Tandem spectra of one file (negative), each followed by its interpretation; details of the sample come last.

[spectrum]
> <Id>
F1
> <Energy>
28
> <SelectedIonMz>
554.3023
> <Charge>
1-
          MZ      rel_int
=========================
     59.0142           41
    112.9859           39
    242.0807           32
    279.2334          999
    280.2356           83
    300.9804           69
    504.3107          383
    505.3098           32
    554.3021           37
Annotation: A weak lead: LPC 18:2, C26H50NO7P, [M+Cl]-. Confidence 0.70. RT 4.3 min.
Peak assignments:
- 554.3021 = C26H50ClNO7P- precursor
- 279.2334 = C18H31O2-
- 59.0142 = C2H3O2-

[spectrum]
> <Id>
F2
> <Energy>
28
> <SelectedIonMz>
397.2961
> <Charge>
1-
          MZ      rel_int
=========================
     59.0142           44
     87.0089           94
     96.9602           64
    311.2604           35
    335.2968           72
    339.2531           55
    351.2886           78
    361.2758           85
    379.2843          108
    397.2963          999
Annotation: Composition C23H41O5-; not identified further. RT 4.1 min.

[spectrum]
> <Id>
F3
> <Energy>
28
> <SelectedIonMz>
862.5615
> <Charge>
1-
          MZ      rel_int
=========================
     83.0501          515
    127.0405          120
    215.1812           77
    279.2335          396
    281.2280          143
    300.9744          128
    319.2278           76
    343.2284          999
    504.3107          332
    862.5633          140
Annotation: Best ion formula, uncertain: C48H81NO10P-. Confidence 0.64. RT 4.2 min.
Peak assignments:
- 862.5633 = C48H81NO10P- precursor
- 504.3107 = C25H47NO7P-
- 343.2284 = C22H31O3-
- 319.2278 = C20H31O3-
- 281.2280 = C21H29-
- 279.2335 = C18H31O2-
- 215.1812 = C16H23-
- 127.0405 = C6H7O3-
- 83.0501 = C5H7O-

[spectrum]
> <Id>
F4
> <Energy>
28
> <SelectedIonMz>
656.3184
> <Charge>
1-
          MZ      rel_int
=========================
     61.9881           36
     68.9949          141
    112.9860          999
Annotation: Best ion formula, uncertain: C30H52NNaO11P-. This ion alone may not settle the call. Confidence 0.71. RT 4.1 min.
Peak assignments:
- 112.9860 = C2H2NaO4-
- 68.9949 = CH2NaO2-

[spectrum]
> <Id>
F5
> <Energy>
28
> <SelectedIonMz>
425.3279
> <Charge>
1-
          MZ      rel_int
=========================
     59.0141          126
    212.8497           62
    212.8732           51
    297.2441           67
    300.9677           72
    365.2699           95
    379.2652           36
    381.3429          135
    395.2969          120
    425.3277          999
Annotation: Best ion formula, uncertain: C25H45O5-. This scan alone may not settle the call. RT 4.1 min.

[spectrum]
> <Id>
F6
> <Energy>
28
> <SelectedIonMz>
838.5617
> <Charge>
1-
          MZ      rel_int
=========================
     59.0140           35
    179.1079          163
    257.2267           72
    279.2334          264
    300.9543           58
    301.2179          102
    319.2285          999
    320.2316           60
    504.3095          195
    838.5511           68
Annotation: A weak lead: PC 38:5;O2, C46H82NO10P, [M-H]-. Confidence 0.69. RT 4.2 min.
Peak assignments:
- 504.3095 = C25H47NO7P-
- 319.2285 = C20H31O3-
- 301.2179 = C20H29O2-
- 279.2334 = C18H31O2-
- 179.1079 = C11H15O2-

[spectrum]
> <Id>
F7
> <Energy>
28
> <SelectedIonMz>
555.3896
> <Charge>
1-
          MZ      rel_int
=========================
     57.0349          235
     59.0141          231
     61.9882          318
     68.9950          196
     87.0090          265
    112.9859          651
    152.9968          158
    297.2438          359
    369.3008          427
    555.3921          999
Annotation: Low-mass fragments fit 87.0090 C3H3O3-, 59.0141 C2H3O2-, 57.0349 C3H5O-. No formula scored well. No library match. RT 4.1 min.

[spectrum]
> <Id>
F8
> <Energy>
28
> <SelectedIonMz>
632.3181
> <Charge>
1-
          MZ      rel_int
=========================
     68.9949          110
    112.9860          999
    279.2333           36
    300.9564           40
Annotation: Best ion formula, uncertain: C28H52NNaO11P-. This ion alone may not settle the call. Confidence 0.69. RT 4.2 min.
Peak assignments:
- 112.9860 = C2H2NaO4-
- 68.9949 = CH2NaO2-

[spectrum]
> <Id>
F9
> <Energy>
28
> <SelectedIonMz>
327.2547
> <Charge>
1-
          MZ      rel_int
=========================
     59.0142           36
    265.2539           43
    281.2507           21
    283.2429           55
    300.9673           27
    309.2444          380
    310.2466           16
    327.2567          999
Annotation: Losses from the precursor: H2O to 309.2444. Candidate ion formulas, none certain: C19H35O4- (52% of fragment height). If C19H35O4-: assigned ions: 309.2444 C19H33O3-, 265.2539 C18H33O-, 59.0142 C2H3O2-. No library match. RT 4.2 min.

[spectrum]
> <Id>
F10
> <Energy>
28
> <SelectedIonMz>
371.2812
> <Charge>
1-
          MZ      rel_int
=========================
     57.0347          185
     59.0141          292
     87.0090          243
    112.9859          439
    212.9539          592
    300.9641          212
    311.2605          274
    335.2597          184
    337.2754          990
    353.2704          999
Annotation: Losses from the precursor: H2O to 353.2704. Low-mass fragments fit 87.0090 C3H3O3-, 59.0141 C2H3O2-, 57.0347 C3H5O-. No formula scored well. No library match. The spectrum may be mixed. RT 4.1 min.

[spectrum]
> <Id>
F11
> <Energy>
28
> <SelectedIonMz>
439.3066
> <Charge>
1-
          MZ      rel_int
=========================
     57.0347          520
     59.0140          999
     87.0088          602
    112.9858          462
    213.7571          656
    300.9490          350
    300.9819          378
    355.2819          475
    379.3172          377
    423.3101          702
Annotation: Best ion formula, uncertain: C25H43O6-. RT 4.1 min.

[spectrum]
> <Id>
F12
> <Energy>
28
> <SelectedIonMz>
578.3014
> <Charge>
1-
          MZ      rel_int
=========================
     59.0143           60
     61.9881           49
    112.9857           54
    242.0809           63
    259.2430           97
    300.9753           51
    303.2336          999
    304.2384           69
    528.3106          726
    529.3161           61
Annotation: Ion C28H50ClNO7P-, likely [M+Cl]- of C28H50NO7P; structure open. Class: Glycerophospholipids. Confidence 0.78. RT 4.2 min.
Peak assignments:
- 303.2336 = C20H31O2-
- 259.2430 = C19H31-
- 59.0143 = C2H3O2-

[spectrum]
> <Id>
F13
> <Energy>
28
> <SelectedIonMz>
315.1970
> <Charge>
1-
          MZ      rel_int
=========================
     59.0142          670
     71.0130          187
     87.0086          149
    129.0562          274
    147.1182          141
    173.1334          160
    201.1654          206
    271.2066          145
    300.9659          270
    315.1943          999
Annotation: Losses from the precursor: CO2 to 271.2066. Low-mass fragments fit 173.1334 C13H17-, 147.1182 C11H15-, 129.0562 C6H9O3-, 87.0086 C3H3O3-, 59.0142 C2H3O2-. No formula scored well. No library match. RT 4.1 min.

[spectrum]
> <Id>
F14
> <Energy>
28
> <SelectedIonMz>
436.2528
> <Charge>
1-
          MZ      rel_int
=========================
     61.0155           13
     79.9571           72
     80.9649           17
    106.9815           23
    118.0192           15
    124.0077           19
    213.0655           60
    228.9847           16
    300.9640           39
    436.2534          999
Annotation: Best ion formula, uncertain: C24H38NO4S-. This scan alone may not settle the call. RT 4.2 min.

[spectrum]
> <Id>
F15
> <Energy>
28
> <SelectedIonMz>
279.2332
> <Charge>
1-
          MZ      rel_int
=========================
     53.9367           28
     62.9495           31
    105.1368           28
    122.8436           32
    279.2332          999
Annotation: Best ion formula, uncertain: C18H31O2-. RT 4.1 min.

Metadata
Sample origin: Mus musculus
Instrument: Thermo Q Exactive HF hybrid Orbitrap
Medium: standard chow diet
Material: liver
Title: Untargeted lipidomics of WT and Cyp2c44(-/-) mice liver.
